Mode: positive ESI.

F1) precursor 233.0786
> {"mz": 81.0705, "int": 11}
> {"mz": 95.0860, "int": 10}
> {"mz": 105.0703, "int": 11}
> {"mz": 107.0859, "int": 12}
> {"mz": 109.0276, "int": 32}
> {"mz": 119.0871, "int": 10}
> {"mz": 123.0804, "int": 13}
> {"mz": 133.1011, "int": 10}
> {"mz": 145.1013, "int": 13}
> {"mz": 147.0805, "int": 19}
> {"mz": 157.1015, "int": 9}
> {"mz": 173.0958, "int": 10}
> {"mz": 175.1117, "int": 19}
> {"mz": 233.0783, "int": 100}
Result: Ion formula probably C11H14NaO4+. This scan alone may not settle the call. RT = 3.1 min

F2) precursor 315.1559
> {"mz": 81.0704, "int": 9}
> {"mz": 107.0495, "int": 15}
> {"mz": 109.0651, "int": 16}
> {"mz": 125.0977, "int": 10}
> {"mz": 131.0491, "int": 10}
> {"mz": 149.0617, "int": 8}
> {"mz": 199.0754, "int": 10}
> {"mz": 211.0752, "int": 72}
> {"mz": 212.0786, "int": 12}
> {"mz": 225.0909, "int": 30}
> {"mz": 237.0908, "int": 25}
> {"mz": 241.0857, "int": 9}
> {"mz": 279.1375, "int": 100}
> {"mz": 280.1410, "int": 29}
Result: Composition C17H24NaO4+; not identified further. This ion alone may not settle the call. RT = 3.1 min

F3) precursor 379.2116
> {"mz": 81.0706, "int": 8} "C6H9+"
> {"mz": 95.0861, "int": 7} "C7H11+"
> {"mz": 99.0456, "int": 11}
> {"mz": 107.0871, "int": 10}
> {"mz": 109.0651, "int": 11} "C7H9O+"
> {"mz": 123.0809, "int": 7} "C8H11O+"
> {"mz": 125.0962, "int": 11} "C8H13O+"
> {"mz": 127.0754, "int": 6} "C7H11O2+"
> {"mz": 137.0598, "int": 8} "C8H9O2+"
> {"mz": 145.1013, "int": 6} "C11H13+"
> {"mz": 181.0493, "int": 13} "C9H9O4+"
> {"mz": 209.1203, "int": 7}
> {"mz": 363.1862, "int": 7}
> {"mz": 379.2108, "int": 100} "C21H31O6+ precursor"
Result: Likely formula C21H30O6 ([M+H]+, ion C21H31O6+). RT = 3.1 min

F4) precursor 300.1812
> {"mz": 93.0704, "int": 36} "C7H9+"
> {"mz": 95.0871, "int": 40}
> {"mz": 99.0456, "int": 65}
> {"mz": 101.0601, "int": 38} "C5H9O2+"
> {"mz": 106.0866, "int": 43}
> {"mz": 107.0495, "int": 43} "C7H7O+"
> {"mz": 132.0291, "int": 76}
> {"mz": 137.0961, "int": 33} "C9H13O+"
> {"mz": 183.1017, "int": 77} "C10H15O3+"
> {"mz": 188.0917, "int": 36} "C8H14NO4+"
> {"mz": 223.1324, "int": 59} "C13H19O3+ loss of C2H7NO2"
> {"mz": 247.1327, "int": 50} "C15H19O3+ loss of 2 H2O + NH3"
> {"mz": 265.1478, "int": 100}
> {"mz": 283.1587, "int": 55}
Result: Composition C15H26NO5+; not identified further. RT = 3.1 min

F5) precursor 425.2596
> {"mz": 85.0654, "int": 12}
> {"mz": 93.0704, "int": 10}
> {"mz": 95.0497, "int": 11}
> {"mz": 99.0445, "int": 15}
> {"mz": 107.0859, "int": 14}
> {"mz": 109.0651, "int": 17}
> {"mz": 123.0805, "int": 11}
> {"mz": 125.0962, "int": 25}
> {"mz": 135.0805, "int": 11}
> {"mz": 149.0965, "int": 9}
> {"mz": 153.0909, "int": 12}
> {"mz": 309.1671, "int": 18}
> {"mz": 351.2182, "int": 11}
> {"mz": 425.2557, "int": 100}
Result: Fragments with one fitting formula: 149.0965 C10H13O+, 135.0805 C9H11O+, 125.0962 C8H13O+, 123.0805 C8H11O+, 109.0651 C7H9O+, 107.0859 C8H11+, 99.0445 C5H7O2+, 95.0497 C6H7O+, 93.0704 C7H9+, 85.0654 C5H9O+. No formula scored well. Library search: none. RT = 3.1 min

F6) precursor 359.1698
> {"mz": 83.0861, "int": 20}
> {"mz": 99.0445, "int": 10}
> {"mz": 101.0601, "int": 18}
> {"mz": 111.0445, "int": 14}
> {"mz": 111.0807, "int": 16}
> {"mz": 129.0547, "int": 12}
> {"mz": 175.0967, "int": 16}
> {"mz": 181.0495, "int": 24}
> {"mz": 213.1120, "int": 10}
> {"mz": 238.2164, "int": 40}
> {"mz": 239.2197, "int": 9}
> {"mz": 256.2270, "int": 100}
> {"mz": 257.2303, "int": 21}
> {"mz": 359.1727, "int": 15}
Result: Ion formula probably C17H27O8+. This scan alone may not settle the call. Some main peaks are unassigned, so the spectrum may be mixed. RT = 3.1 min

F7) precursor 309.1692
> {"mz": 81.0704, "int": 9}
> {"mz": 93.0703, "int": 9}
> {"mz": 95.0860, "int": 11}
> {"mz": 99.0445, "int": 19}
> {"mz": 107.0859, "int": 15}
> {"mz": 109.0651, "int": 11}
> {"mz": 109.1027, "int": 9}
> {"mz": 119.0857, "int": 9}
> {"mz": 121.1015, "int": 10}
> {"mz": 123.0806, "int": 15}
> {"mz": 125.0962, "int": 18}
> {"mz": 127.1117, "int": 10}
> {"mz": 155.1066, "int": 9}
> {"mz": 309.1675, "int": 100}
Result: Candidate ion formulas, none certain: C17H25O5+, score 0.55. Under C17H25O5+: fragment formulas: 155.1066 C9H15O2+, 127.1117 C8H15O+, 125.0962 C8H13O+, 123.0806 C8H11O+, 121.1015 C9H13+, 119.0857 C9H11+, 109.0651 C7H9O+, 107.0859 C8H11+, 99.0445 C5H7O2+, 95.0860 C7H11+, 93.0703 C7H9+, 81.0704 C6H9+. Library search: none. RT = 3.2 min

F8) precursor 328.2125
> {"mz": 81.0706, "int": 60} "C6H9+"
> {"mz": 93.0703, "int": 65} "C7H9+"
> {"mz": 95.0860, "int": 88} "C7H11+"
> {"mz": 99.0445, "int": 100} "C5H7O2+"
> {"mz": 107.0860, "int": 63} "C8H11+"
> {"mz": 109.0651, "int": 64} "C7H9O+"
> {"mz": 121.1029, "int": 59}
> {"mz": 123.0805, "int": 74} "C8H11O+"
> {"mz": 125.0962, "int": 81} "C8H13O+"
> {"mz": 127.0771, "int": 53}
> {"mz": 137.0597, "int": 88} "C8H9O2+"
> {"mz": 137.0962, "int": 55} "C9H13O+"
> {"mz": 265.1478, "int": 85}
> {"mz": 328.2127, "int": 85} "C17H30NO5+ precursor"
Result: Ion formula probably C17H30NO5+. This ion alone may not settle the call. RT = 3.2 min

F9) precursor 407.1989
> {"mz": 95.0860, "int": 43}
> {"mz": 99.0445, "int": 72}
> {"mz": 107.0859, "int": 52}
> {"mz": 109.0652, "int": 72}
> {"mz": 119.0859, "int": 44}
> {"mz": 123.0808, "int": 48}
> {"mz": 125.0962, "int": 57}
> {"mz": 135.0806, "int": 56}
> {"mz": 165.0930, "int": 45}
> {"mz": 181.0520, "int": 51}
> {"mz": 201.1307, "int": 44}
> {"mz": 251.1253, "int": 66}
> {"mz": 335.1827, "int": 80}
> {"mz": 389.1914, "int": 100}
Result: Fragments with one fitting formula: 135.0806 C9H11O+, 125.0962 C8H13O+, 123.0808 C8H11O+, 119.0859 C9H11+, 109.0652 C7H9O+, 107.0859 C8H11+, 99.0445 C5H7O2+, 95.0860 C7H11+. No formula scored well. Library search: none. RT = 3.2 min

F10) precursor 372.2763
> {"mz": 95.0860, "int": 25} "C7H11+"
> {"mz": 99.0445, "int": 67} "C5H7O2+"
> {"mz": 123.0809, "int": 26} "C8H11O+"
> {"mz": 125.0978, "int": 29}
> {"mz": 127.0771, "int": 25}
> {"mz": 135.0805, "int": 42} "C9H11O+"
> {"mz": 137.0613, "int": 26}
> {"mz": 147.1167, "int": 46} "C11H15+"
> {"mz": 215.1436, "int": 26}
> {"mz": 270.2423, "int": 58} "C16H32NO2+"
> {"mz": 273.1847, "int": 75} "C18H25O2+ loss of C2H13NO3"
> {"mz": 291.1951, "int": 100} "C18H27O3+ loss of C2H11NO2"
> {"mz": 292.1988, "int": 31}
> {"mz": 311.2269, "int": 32}
Result: Ion formula probably C20H38NO5+. This scan alone may not settle the call. RT = 3.2 min

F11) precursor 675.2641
> {"mz": 81.0341, "int": 3}
> {"mz": 111.0444, "int": 2}
> {"mz": 125.0614, "int": 4}
> {"mz": 137.0597, "int": 12} "C8H9O2+"
> {"mz": 151.0390, "int": 100} "C8H7O3+"
> {"mz": 152.0423, "int": 9}
> {"mz": 163.0751, "int": 5} "C10H11O2+"
> {"mz": 165.0914, "int": 2}
> {"mz": 169.0499, "int": 13} "C8H9O4+"
> {"mz": 181.0495, "int": 5} "C9H9O4+"
> {"mz": 295.0869, "int": 3}
> {"mz": 313.0913, "int": 9} "C14H17O8+"
Result: [M+H]+ of C34H42O14; a weak lead is COc1cc(CC(CO)C(CO)Cc2ccc(OC3OC(COC(=O)c4ccc(O)c(OC)c4)C(O)C(O)C3O)c(OC)c2)ccc1O or something close to it. Class: Lignan glycosides. RT = 3.2 min.
Possible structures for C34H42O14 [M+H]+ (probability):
  COc1cc(CC(CO)C(CO)Cc2ccc(OC3OC(COC(=O)c4ccc(O)c(OC)c4)C(O)C(O)C3O)c(OC)c2)ccc1O 0.41
  none of these 0.59

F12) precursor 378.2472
> {"mz": 83.0498, "int": 36} "C5H7O+"
> {"mz": 95.0860, "int": 28} "C7H11+"
> {"mz": 99.0445, "int": 35} "C5H7O2+"
> {"mz": 101.0601, "int": 39} "C5H9O2+"
> {"mz": 107.0495, "int": 100} "C7H7O+"
> {"mz": 107.0859, "int": 33} "C8H11+"
> {"mz": 109.0652, "int": 31} "C7H9O+"
> {"mz": 125.0962, "int": 31} "C8H13O+"
> {"mz": 147.0804, "int": 26} "C10H11O+"
> {"mz": 173.0597, "int": 36} "C11H9O2+"
> {"mz": 187.1117, "int": 27} "C13H15O+"
> {"mz": 203.0705, "int": 32} "C12H11O3+"
> {"mz": 343.2180, "int": 26}
> {"mz": 361.1866, "int": 37}
Result: Likely formula C18H32O7 ([M+NH4]+, ion C18H36NO7+). This scan alone may not settle the call. RT = 3.2 min

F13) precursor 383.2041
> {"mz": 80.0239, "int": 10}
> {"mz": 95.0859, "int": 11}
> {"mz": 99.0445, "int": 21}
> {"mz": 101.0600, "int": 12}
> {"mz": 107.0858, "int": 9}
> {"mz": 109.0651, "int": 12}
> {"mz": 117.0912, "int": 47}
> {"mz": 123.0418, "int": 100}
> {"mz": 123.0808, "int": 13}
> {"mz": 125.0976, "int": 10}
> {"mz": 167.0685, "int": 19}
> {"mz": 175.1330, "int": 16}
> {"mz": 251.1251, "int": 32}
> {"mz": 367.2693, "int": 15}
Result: Fragments with one fitting formula: 123.0808 C8H11O+, 117.0912 C6H13O2+, 109.0651 C7H9O+, 107.0858 C8H11+, 101.0600 C5H9O2+, 99.0445 C5H7O2+, 95.0859 C7H11+, 80.0239 C3H2N3+. Candidate ion formulas, none certain: C18H32NaO7+, score 0.14. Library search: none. RT = 3.2 min

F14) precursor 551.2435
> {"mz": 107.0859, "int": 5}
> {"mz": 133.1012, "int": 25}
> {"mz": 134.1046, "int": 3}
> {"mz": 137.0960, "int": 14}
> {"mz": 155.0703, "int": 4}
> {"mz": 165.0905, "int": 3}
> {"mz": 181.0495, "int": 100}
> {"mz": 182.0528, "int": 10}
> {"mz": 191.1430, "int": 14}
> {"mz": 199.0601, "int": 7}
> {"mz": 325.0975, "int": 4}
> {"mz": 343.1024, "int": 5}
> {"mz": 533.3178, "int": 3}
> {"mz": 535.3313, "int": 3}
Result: Fragments with one fitting formula: 133.1012 C10H13+, 107.0859 C8H11+. Candidate ion formulas, none certain: C23H39N2O13+, score 0.20. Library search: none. RT = 3.3 min

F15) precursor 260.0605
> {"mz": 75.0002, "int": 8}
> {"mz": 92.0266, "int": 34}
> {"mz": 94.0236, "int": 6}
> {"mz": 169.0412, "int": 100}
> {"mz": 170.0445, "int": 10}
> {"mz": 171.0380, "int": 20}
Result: Candidate ion formulas, none certain: C12H16Cl2NO+, score 0.16. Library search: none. RT = 3.3 min

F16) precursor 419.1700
> {"mz": 107.0495, "int": 8} "C7H7O+"
> {"mz": 145.0648, "int": 7} "C10H9O+"
> {"mz": 167.0702, "int": 53} "C9H11O3+"
> {"mz": 173.0597, "int": 21} "C11H9O2+"
> {"mz": 205.0858, "int": 32} "C12H13O3+"
> {"mz": 217.0858, "int": 26} "C13H13O3+"
> {"mz": 247.0964, "int": 14} "C14H15O4+"
> {"mz": 315.0859, "int": 57} "C17H15O6+"
> {"mz": 316.0896, "int": 13}
> {"mz": 330.1095, "int": 100} "C18H18O6+•"
> {"mz": 331.1132, "int": 27}
> {"mz": 343.1172, "int": 9} "C19H19O6+ loss of C3H8O2"
> {"mz": 351.1223, "int": 10} "C21H19O5+ loss of CH8O3"
> {"mz": 383.1488, "int": 15} "C22H23O6+ loss of 2 H2O"
Result: [M+H]+ of C22H26O8; probably syringaresinol, COc1cc(C2OCC3C(c4cc(OC)c(O)c(OC)c4)OCC23)cc(OC)c1O or a near isomer. RT = 3.3 min.
Possible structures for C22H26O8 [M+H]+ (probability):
  syringaresinol, COc1cc(C2OCC3C(c4cc(OC)c(O)c(OC)c4)OCC23)cc(OC)c1O 0.33
  none of these 0.67

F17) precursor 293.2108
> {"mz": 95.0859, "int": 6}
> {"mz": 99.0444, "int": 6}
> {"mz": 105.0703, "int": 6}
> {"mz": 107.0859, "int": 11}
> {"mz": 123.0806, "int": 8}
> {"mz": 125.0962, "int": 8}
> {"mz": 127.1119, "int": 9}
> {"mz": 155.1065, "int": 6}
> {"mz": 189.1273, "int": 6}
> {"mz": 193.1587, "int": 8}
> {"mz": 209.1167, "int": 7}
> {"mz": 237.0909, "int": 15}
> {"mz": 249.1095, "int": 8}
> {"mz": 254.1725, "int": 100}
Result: Composition C18H29O3+; not identified further. Some main peaks are unassigned, so the spectrum may be mixed. RT = 3.3 min

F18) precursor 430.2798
> {"mz": 93.0704, "int": 26} "C7H9+"
> {"mz": 95.0497, "int": 28} "C6H7O+"
> {"mz": 99.0445, "int": 100} "C5H7O2+"
> {"mz": 107.0858, "int": 25} "C8H11+"
> {"mz": 109.0651, "int": 58} "C7H9O+"
> {"mz": 123.0806, "int": 45} "C8H11O+"
> {"mz": 125.0962, "int": 35} "C8H13O+"
> {"mz": 127.0770, "int": 27}
> {"mz": 137.0964, "int": 25} "C9H13O+"
> {"mz": 165.0910, "int": 50} "C10H13O2+"
> {"mz": 183.1017, "int": 49} "C10H15O3+"
> {"mz": 293.2110, "int": 30} "C18H29O3+"
> {"mz": 349.2005, "int": 43} "C20H29O5+ loss of C2H11NO2"
> {"mz": 367.2112, "int": 41} "C20H31O6+ loss of C2H9NO"
Result: Likely formula C22H36O7 ([M+NH4]+, ion C22H40NO7+). This scan alone may not settle the call. RT = 3.3 min

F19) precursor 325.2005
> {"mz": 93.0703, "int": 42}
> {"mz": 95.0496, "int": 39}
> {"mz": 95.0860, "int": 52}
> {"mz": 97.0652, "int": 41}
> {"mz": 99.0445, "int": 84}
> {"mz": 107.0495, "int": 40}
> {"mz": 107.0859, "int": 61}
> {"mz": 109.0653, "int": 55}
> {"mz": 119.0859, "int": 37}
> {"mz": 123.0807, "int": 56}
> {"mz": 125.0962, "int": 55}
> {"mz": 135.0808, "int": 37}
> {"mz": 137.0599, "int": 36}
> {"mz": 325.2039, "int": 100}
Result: Candidate ion formulas, none certain: C18H29O5+, score 0.80. Under C18H29O5+: peaks explained: 137.0599 C8H9O2+, 135.0808 C9H11O+, 125.0962 C8H13O+, 123.0807 C8H11O+, 119.0859 C9H11+, 109.0653 C7H9O+, 107.0859 C8H11+, 107.0495 C7H7O+, 99.0445 C5H7O2+, 97.0652 C6H9O+, 95.0860 C7H11+, 95.0496 C6H7O+, 93.0703 C7H9+. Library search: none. RT = 3.3 min

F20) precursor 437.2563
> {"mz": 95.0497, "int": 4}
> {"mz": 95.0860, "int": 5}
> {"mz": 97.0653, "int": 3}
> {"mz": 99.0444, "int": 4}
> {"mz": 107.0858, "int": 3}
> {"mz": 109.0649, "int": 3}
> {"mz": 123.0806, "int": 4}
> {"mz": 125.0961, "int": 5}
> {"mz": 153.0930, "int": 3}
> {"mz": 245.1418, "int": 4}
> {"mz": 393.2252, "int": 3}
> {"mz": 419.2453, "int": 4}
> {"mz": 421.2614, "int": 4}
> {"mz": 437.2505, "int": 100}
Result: Mass differences fit H2O to 419.2453. Fragments with one fitting formula: 125.0961 C8H13O+, 123.0806 C8H11O+, 109.0649 C7H9O+, 107.0858 C8H11+, 99.0444 C5H7O2+, 97.0653 C6H9O+, 95.0860 C7H11+, 95.0497 C6H7O+. No formula scored well. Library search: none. RT = 3.3 min

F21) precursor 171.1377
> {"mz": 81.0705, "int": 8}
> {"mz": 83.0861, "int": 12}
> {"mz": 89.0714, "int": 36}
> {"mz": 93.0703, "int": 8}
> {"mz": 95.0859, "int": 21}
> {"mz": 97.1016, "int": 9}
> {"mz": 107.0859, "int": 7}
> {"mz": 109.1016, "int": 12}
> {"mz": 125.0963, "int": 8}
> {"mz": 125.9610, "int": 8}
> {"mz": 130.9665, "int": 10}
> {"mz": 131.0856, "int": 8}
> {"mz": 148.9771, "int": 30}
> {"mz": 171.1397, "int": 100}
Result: Mass differences fit C2H6O to 125.0963. Fragments with one fitting formula: 125.0963 C8H13O+, 109.1016 C8H13+, 97.1016 C7H13+, 95.0859 C7H11+, 83.0861 C6H11+, 81.0705 C6H9+. No formula scored well. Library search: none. RT = 3.4 min

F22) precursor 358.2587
> {"mz": 83.0861, "int": 15} "C6H11+"
> {"mz": 97.0653, "int": 15} "C6H9O+"
> {"mz": 97.1016, "int": 17} "C7H13+"
> {"mz": 99.0445, "int": 21} "C5H7O2+"
> {"mz": 107.0859, "int": 16} "C8H11+"
> {"mz": 111.0807, "int": 13} "C7H11O+"
> {"mz": 125.0599, "int": 17} "C7H9O2+"
> {"mz": 125.0962, "int": 26} "C8H13O+"
> {"mz": 143.0704, "int": 22} "C7H11O3+"
> {"mz": 209.1171, "int": 58}
> {"mz": 238.2163, "int": 46} "C15H28NO+"
> {"mz": 245.1378, "int": 28} "C12H21O5+"
> {"mz": 256.2269, "int": 100} "C15H30NO2+"
> {"mz": 295.1900, "int": 56} "C17H27O4+ loss of C2H9NO"
Result: Ion formula probably C19H36NO5+. This scan alone may not settle the call. RT = 3.4 min

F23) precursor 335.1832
> {"mz": 85.0654, "int": 4} "C5H9O+"
> {"mz": 93.0704, "int": 3} "C7H9+"
> {"mz": 95.0860, "int": 4} "C7H11+"
> {"mz": 99.0444, "int": 5} "C5H7O2+"
> {"mz": 107.0857, "int": 5} "C8H11+"
> {"mz": 109.0651, "int": 4} "C7H9O+"
> {"mz": 123.0806, "int": 4} "C8H11O+"
> {"mz": 125.0961, "int": 6} "C8H13O+"
> {"mz": 142.0418, "int": 6} "C10H6O+•"
> {"mz": 144.0387, "int": 3}
> {"mz": 176.0704, "int": 7}
> {"mz": 231.0449, "int": 10}
> {"mz": 233.0417, "int": 16}
> {"mz": 335.1826, "int": 100} "C17H28NaO5+ precursor"
Result: Ion formula probably C17H28NaO5+. RT = 3.4 min

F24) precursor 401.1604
> {"mz": 95.0860, "int": 35} "C7H11+"
> {"mz": 99.0445, "int": 64} "C5H7O2+"
> {"mz": 107.0858, "int": 35} "C8H11+"
> {"mz": 109.0663, "int": 33}
> {"mz": 123.0444, "int": 37} "C7H7O2+"
> {"mz": 123.0806, "int": 40} "C8H11O+"
> {"mz": 125.0966, "int": 37} "C8H13O+"
> {"mz": 165.0910, "int": 60} "C10H13O2+"
> {"mz": 167.0702, "int": 72} "C9H11O3+"
> {"mz": 183.1016, "int": 41} "C10H15O3+"
> {"mz": 315.0855, "int": 56} "C17H15O6+ loss of C5H10O"
> {"mz": 330.1094, "int": 83} "C18H18O6+•"
> {"mz": 349.2008, "int": 100}
> {"mz": 383.1492, "int": 52} "C22H23O6+ loss of H2O"
Result: Ion formula probably C22H25O7+. RT = 3.4 min

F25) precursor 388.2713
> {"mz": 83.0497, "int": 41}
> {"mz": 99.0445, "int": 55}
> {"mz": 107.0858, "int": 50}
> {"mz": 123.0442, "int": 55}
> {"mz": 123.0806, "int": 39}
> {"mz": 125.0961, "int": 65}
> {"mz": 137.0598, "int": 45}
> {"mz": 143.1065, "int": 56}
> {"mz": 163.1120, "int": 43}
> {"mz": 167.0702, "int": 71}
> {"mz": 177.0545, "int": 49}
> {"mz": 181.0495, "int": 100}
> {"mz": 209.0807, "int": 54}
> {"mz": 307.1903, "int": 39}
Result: Fragments with one fitting formula: 163.1120 C11H15O+, 125.0961 C8H13O+, 123.0806 C8H11O+, 123.0442 C7H7O2+, 107.0858 C8H11+, 99.0445 C5H7O2+, 83.0497 C5H7O+. No formula scored well. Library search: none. RT = 3.4 min

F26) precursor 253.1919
> {"mz": 81.0705, "int": 5} "C6H9+"
> {"mz": 93.0704, "int": 5} "C7H9+"
> {"mz": 95.0859, "int": 5} "C7H11+"
> {"mz": 107.0859, "int": 7} "C8H11+"
> {"mz": 109.0653, "int": 6} "C7H9O+"
> {"mz": 116.0709, "int": 70} "C5H10NO2+"
> {"mz": 127.1118, "int": 7} "C8H15O+"
> {"mz": 138.1277, "int": 100} "C9H16N+"
> {"mz": 139.1312, "int": 11}
> {"mz": 190.1589, "int": 25} "C13H20N+ loss of CH5NO2"
> {"mz": 211.0755, "int": 6}
> {"mz": 218.1537, "int": 10} "C14H20NO+ loss of H2O + NH3"
> {"mz": 236.1636, "int": 5} "C14H22NO2+ loss of NH3"
> {"mz": 253.1910, "int": 88} "C14H25N2O2+ precursor"
Result: Ion formula probably C14H25N2O2+. RT = 3.4 min

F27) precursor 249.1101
> {"mz": 85.0653, "int": 4} "C5H9O+"
> {"mz": 93.0703, "int": 4} "C7H9+"
> {"mz": 99.0445, "int": 4} "C5H7O2+"
> {"mz": 107.0495, "int": 9} "C7H7O+"
> {"mz": 109.0652, "int": 4} "C7H9O+"
> {"mz": 121.0649, "int": 3} "C8H9O+"
> {"mz": 121.1014, "int": 4} "C9H13+"
> {"mz": 123.0806, "int": 4} "C8H11O+"
> {"mz": 131.0856, "int": 4} "C10H11+"
> {"mz": 133.1013, "int": 4} "C10H13+"
> {"mz": 145.1010, "int": 4} "C11H13+"
> {"mz": 149.0960, "int": 3} "C10H13O+"
> {"mz": 191.1068, "int": 4} "C12H15O2+ loss of H3NaO2"
> {"mz": 249.1097, "int": 100} "C12H18NaO4+ precursor"
Result: Likely formula C12H18O4 ([M+Na]+, ion C12H18NaO4+). This scan alone may not settle the call. RT = 3.4 min

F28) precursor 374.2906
> {"mz": 107.0859, "int": 21} "C8H11+"
> {"mz": 125.0963, "int": 20} "C8H13O+"
> {"mz": 127.1119, "int": 22} "C8H15O+"
> {"mz": 155.1067, "int": 24} "C9H15O2+"
> {"mz": 175.1482, "int": 18} "C13H19+"
> {"mz": 189.1273, "int": 15} "C13H17O+"
> {"mz": 193.1588, "int": 43} "C13H21O+"
> {"mz": 211.1692, "int": 78} "C13H23O2+"
> {"mz": 275.2005, "int": 26} "C18H27O2+ loss of C2H13NO3"
> {"mz": 293.2108, "int": 72} "C18H29O3+ loss of C2H11NO2"
> {"mz": 294.2145, "int": 18}
> {"mz": 311.2214, "int": 100} "C18H31O4+ loss of C2H9NO"
> {"mz": 312.2247, "int": 26}
> {"mz": 374.2905, "int": 24} "C20H40NO5+ precursor"
Result: Ion formula probably C20H40NO5+. This scan alone may not settle the call. RT = 3.4 min

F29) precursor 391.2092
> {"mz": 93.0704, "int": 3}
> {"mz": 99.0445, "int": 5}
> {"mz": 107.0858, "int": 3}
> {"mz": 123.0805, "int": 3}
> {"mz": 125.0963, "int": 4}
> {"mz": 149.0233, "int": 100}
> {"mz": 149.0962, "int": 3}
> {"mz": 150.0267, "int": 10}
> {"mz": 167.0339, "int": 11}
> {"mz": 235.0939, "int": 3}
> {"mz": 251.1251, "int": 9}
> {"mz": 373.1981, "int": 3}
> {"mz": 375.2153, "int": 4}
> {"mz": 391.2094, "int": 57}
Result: No formula scored well. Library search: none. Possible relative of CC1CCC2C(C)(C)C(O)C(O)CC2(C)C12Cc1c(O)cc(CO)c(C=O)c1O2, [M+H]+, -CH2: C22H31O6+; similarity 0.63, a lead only. RT = 3.4 min

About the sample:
Listed for the study as a whole: Homo sapiens, environmental samples
Mass spectrometer: Orbitrap (Q-Exactive)
Preparation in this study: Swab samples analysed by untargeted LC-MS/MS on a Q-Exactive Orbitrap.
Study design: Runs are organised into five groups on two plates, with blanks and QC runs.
This injection: material: swab
MassIVE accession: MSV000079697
